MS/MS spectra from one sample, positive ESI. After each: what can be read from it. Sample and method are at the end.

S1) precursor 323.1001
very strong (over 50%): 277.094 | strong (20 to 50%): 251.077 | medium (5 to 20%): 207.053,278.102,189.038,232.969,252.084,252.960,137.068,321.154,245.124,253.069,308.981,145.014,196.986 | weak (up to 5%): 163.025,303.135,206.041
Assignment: Likely metal adduct ion. Retention time: 134 s.

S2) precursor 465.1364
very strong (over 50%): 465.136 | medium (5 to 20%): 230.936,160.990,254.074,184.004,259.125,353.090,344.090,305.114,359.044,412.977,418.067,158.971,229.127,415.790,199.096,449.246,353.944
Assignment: Tentative composition C20H26NaO11+. A better scan would help confirm this. Retention time: 145 s.

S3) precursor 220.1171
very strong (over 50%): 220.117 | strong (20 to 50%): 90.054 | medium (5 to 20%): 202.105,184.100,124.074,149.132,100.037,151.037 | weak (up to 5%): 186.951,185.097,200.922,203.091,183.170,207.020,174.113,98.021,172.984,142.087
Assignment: Composition C9H18NO5+; not identified further. A better scan would help confirm this. Retention time: 108 s.

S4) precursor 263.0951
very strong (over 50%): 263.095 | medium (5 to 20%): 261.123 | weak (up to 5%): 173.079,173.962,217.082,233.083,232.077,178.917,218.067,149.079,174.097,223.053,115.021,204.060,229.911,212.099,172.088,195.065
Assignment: Tentative composition C12H15N4OS+. Retention time: 121 s.

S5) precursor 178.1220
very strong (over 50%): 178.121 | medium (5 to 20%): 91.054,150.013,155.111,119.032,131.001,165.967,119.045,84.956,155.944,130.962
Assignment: Tentative composition C11H16NO+. Retention time: 109 s.

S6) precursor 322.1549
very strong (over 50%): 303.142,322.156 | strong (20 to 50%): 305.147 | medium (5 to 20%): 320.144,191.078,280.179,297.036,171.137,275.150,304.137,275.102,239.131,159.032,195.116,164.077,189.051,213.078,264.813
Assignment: Tentative composition C19H20N3O2+. Retention time: 140 s.

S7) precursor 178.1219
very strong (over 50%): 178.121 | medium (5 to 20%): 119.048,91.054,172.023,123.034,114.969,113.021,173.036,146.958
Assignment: Composition C11H16NO+; not identified further. A better scan would help confirm this. Retention time: 143 s.

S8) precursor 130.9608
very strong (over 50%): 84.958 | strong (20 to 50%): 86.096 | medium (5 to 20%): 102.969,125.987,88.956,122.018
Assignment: Likely inorganic or metal-containing ion. Retention time: 61 s.

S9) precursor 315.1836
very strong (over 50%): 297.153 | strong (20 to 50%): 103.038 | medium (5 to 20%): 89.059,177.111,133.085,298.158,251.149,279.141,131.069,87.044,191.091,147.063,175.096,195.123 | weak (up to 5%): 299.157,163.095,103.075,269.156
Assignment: Probably not a sample metabolite as such: magnesium adduct ion, MgC15H31O3S+. Retention time: 148 s.

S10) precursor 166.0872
very strong (over 50%): 120.080 [C8H10N+ (CH2O2 lost)] | strong (20 to 50%): 84.958,166.087 [C9H12NO2+ precursor] | medium (5 to 20%): 121.086,143.996,107.053,89.059,149.062,134.934,124.082,125.986 | weak (up to 5%): 146.935
Assignment: Tentative composition C9H12NO2+. A better scan would help confirm this. Retention time: 62 s.
Chance of each structure for C9H11NO2 [M+H]+: Phenylalanine, NC(Cc1ccccc1)C(=O)O 0.41; something else 0.59

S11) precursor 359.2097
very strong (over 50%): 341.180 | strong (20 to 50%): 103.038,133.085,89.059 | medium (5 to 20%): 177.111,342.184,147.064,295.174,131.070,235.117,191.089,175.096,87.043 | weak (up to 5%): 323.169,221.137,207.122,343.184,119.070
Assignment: Probably not a sample metabolite as such: magnesium adduct ion, MgC17H35O4S+. Retention time: 157 s.

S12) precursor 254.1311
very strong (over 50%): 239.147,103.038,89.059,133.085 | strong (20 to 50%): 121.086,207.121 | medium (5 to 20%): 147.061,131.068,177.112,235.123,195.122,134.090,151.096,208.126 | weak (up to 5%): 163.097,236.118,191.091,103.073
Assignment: No annotation. Retention time: 136 s.

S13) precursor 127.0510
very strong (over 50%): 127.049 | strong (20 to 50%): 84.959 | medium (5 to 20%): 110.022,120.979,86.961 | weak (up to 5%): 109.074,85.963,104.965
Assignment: Tentative composition C5H7N2O2+. A better scan would help confirm this. Retention time: 38 s.

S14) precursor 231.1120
very strong (over 50%): 158.095 [C11H12N+ (C2H3NO2 lost)] | strong (20 to 50%): 231.110 [C13H15N2O2+ precursor],214.085 [C13H12NO2+ (NH3 lost)] | medium (5 to 20%): 159.097,215.083,168.079,188.066,141.071 [C11H9+ (C2H6N2O2 lost)],158.069 | weak (up to 5%): 130.063,203.180,157.089,199.042,207.008,163.013,84.961,150.013,189.046
Assignment: Likely Tetrahydroharman-3-carboxylic acid, CC1NC(C(=O)O)Cc2c1[nH]c1ccccc21 (C13H14N2O2, [M+H]+). A better scan would help confirm this. Retention time: 153 s.
Chance of each structure for C13H14N2O2 [M+H]+: Tetrahydroharman-3-carboxylic acid, CC1NC(C(=O)O)Cc2c1[nH]c1ccccc21 0.77; something else 0.23

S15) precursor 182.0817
very strong (over 50%): 136.075 [C8H10NO+ tyrosine immonium],165.055 [C9H9O3+ (NH3 lost)],182.082 [C9H12NO3+ precursor] | strong (20 to 50%): 123.045,159.969 | medium (5 to 20%): 141.957,147.042,165.079 [C9H11NO2+•],119.047,131.974,103.038,97.968,113.965,119.068,115.979,134.944,111.033,157.964
Assignment: Likely Tyrosine, NC(Cc1ccc(O)cc1)C(=O)O (C9H11NO3, [M+H]+). Class: Carboxylic acids and derivatives. A better scan would help confirm this. Retention time: 35 s.
Chance of each structure for C9H11NO3 [M+H]+: Tyrosine, NC(Cc1ccc(O)cc1)C(=O)O 0.77; something else 0.23

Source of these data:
Species: Homo sapiens
Instrument: maXis impact HD
Preparation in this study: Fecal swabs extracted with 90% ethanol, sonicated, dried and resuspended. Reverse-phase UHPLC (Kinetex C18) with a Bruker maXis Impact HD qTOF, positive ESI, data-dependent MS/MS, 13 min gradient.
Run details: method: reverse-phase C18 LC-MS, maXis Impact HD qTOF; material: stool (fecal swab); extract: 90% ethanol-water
Study: American Gut Phase 1 - Metabolomics
